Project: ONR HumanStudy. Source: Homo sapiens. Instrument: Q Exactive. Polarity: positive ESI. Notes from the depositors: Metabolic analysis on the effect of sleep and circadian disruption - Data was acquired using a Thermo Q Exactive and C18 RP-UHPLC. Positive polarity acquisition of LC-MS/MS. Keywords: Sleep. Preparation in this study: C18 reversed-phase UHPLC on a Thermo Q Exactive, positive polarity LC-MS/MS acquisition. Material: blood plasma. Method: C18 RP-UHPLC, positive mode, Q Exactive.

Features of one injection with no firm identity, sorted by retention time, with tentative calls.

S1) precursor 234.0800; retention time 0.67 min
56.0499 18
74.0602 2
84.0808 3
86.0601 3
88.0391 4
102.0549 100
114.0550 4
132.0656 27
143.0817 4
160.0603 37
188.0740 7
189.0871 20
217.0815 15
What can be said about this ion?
Formula candidates: C9H16NO4S+ 0.84. Top candidate: [M+H]+ of C9H15NO4S. If C9H16NO4S+: fragment formulas: 188.0740 C8H14NO2S+, 160.0603 C6H10NO4+, 132.0656 C5H10NO3+, 102.0549 C4H8NO2+, 56.0499 C3H6N+.

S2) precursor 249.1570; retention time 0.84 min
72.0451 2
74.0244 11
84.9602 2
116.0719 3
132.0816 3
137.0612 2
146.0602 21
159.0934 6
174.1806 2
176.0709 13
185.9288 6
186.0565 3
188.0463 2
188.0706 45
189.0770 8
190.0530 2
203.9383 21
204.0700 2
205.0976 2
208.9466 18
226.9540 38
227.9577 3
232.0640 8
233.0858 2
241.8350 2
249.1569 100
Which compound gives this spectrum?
Ion formula probably C12H22N2NaO2+. Another ion of the same compound would help confirm this. Some main peaks are unassigned, so the spectrum may be mixed.

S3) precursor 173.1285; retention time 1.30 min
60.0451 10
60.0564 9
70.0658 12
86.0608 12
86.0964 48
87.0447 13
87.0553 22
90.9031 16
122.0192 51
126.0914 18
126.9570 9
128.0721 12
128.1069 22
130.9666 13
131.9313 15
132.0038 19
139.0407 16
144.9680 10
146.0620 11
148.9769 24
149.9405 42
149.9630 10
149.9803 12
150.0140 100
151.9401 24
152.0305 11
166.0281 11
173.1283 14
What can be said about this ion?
Ion formula probably C8H17N2O2+. The call may need more than this one scan. Some main peaks are unassigned, so the spectrum may be mixed.

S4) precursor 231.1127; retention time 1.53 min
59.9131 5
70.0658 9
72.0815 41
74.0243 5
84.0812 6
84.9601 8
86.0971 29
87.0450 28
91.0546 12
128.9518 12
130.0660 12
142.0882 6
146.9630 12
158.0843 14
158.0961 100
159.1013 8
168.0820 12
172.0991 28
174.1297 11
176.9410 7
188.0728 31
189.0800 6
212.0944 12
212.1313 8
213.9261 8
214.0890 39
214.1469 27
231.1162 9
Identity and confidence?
C13H15N2O2+; most likely C13H14N2O2 as [M+H]+. No structure assigned.
Possible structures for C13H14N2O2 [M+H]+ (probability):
  Tetrahydroharman-3-carboxylic acid, CC1NC(C(=O)O)Cc2c1[nH]c1ccccc21 (24%)
  not listed (76%)
Annotated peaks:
  m/z 212.0944 C13H12N2O+•
  m/z 172.0991 C11H12N2+•
  m/z 158.0961 C11H12N+ loss of C2H3NO2
  m/z 158.0843 C10H10N2+•
  m/z 130.0660 C9H8N+
  m/z 91.0546 C7H7+
  m/z 87.0450 C4H7O2+
  m/z 84.0812 C5H10N+
  m/z 74.0243 C2H4NO2+
  m/z 72.0815 C4H10N+
  m/z 70.0658 C4H8N+

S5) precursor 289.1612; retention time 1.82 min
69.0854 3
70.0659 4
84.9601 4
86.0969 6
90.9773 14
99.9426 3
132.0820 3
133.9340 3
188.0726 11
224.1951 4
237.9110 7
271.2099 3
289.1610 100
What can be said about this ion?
By mass alone: 86.0969 C5H12N+, 70.0659 C4H8N+. Possible markers: 86.0969 (leucine or isoleucine immonium), 70.0659 (proline immonium).

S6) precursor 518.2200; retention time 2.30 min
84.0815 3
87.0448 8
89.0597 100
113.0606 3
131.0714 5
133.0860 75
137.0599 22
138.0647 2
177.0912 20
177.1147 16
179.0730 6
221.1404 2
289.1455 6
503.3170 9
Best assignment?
Ion formula probably C23H36NO12+. A better scan would help confirm this.
Annotated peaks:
  m/z 177.1147 C11H15NO+•
  m/z 177.0912 C11H13O2+
  m/z 137.0599 C8H9O2+
  m/z 133.0860 C6H13O3+
  m/z 89.0597 C4H9O2+
  m/z 87.0448 C4H7O2+

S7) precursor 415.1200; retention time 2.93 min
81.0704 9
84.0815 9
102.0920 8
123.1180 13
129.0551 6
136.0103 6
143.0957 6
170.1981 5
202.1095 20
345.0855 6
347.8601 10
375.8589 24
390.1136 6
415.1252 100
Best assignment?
By mass alone: 129.0551 C6H9O3+, 102.0920 C5H12NO+, 84.0815 C5H10N+, 81.0704 C6H9+. Possible markers: 84.0815 (lysine or pipecolate immonium).

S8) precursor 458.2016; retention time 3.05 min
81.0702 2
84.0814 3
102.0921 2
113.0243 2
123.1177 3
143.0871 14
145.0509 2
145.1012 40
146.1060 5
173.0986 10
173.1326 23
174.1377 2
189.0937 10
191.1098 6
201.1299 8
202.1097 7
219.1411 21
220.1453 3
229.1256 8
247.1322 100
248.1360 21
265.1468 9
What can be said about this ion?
By mass alone: 173.1326 C13H17+, 145.1012 C11H13+.

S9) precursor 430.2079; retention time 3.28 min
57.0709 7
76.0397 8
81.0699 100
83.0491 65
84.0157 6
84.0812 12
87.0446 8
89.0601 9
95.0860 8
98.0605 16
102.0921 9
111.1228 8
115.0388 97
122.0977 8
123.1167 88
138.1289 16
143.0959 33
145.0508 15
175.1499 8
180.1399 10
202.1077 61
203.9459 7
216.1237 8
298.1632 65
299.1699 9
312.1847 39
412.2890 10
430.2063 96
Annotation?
By mass alone: 123.1167 C9H15+, 115.0388 C5H7O3+, 102.0921 C5H12NO+, 98.0605 C5H8NO+, 95.0860 C7H11+, 89.0601 C4H9O2+, 87.0446 C4H7O2+, 84.0812 C5H10N+, 81.0699 C6H9+, 76.0397 C2H6NO2+.

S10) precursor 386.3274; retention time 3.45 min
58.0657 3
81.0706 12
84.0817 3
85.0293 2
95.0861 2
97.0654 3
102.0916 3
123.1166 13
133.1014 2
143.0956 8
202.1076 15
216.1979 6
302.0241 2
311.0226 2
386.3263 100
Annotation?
Formula candidates: C22H44NO4+ 0.66. If C22H44NO4+: assigned ions: 202.1076 C9H16NO4+, 133.1014 C10H13+, 123.1166 C9H15+, 102.0916 C5H12NO+, 97.0654 C6H9O+, 95.0861 C7H11+, 85.0293 C4H5O2+, 84.0817 C5H10N+, 81.0706 C6H9+, 58.0657 C3H8N+.

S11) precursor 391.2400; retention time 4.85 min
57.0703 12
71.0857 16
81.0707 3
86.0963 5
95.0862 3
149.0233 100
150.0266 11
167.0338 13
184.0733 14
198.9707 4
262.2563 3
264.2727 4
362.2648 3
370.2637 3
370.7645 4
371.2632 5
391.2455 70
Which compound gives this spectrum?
By mass alone: 71.0857 C5H11+, 57.0703 C4H9+.

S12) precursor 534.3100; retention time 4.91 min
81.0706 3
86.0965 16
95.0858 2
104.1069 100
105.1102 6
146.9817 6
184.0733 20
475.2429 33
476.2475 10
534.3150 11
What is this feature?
By mass alone: 104.1069 C5H14NO+, 86.0965 C5H12N+. Possible markers: 104.1069 (choline).

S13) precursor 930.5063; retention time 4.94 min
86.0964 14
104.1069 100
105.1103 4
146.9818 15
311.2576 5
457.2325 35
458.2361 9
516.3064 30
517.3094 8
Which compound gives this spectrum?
By mass alone: 104.1069 C5H14NO+, 86.0964 C5H12N+. Possible markers: 104.1069 (choline).

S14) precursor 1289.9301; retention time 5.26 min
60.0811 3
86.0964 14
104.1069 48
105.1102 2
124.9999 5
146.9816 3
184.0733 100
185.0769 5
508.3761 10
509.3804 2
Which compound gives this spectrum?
By mass alone: 104.1069 C5H14NO+, 86.0964 C5H12N+. Possible markers: 104.1069 (choline).

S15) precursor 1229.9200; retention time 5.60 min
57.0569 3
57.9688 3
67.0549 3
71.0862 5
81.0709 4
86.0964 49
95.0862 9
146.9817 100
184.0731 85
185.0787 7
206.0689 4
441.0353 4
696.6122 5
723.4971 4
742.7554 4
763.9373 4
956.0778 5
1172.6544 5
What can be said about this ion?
By mass alone: 95.0862 C7H11+, 86.0964 C5H12N+, 71.0862 C5H11+.

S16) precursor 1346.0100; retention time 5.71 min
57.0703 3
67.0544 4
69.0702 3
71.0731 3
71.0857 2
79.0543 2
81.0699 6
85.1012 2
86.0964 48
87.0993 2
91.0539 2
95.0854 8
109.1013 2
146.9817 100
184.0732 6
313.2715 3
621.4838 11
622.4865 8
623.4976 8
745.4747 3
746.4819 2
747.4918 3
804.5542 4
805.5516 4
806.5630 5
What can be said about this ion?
By mass alone: 95.0854 C7H11+, 86.0964 C5H12N+, 81.0699 C6H9+.

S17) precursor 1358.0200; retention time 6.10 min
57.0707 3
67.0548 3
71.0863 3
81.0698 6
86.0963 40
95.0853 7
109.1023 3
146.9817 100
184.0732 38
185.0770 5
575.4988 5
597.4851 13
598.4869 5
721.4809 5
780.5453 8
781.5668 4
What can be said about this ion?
By mass alone: 95.0853 C7H11+, 86.0963 C5H12N+, 81.0698 C6H9+.

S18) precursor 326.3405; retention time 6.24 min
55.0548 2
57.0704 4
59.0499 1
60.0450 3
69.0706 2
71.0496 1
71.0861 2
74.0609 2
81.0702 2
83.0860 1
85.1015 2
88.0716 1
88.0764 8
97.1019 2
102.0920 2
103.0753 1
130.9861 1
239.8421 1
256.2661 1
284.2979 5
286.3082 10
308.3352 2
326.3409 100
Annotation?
Ion formula probably C21H44NO+.
Possible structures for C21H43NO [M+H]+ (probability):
  N-propyloctadecanamide, CCCCCCCCCCCCCCCCCC(=O)NCCC (19%)
  not listed (81%)
Annotated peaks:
  m/z 326.3409 precursor
  m/z 102.0920 C5H12NO+
  m/z 97.1019 C7H13+
  m/z 88.0764 C4H10NO+
  m/z 85.1015 C6H13+
  m/z 83.0860 C6H11+
  m/z 81.0702 C6H9+
  m/z 74.0609 C3H8NO+
  m/z 71.0861 C5H11+
  m/z 71.0496 C4H7O+
  m/z 69.0706 C5H9+
  m/z 60.0450 C2H6NO+
  m/z 59.0499 C3H7O+
  m/z 57.0704 C4H9+
  m/z 55.0548 C4H7+

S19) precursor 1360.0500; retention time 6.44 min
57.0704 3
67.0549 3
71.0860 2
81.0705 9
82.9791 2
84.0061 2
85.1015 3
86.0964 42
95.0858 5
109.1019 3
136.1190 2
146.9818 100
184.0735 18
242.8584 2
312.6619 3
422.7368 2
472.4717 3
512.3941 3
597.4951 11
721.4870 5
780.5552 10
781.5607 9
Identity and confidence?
By mass alone: 86.0964 C5H12N+, 81.0705 C6H9+.
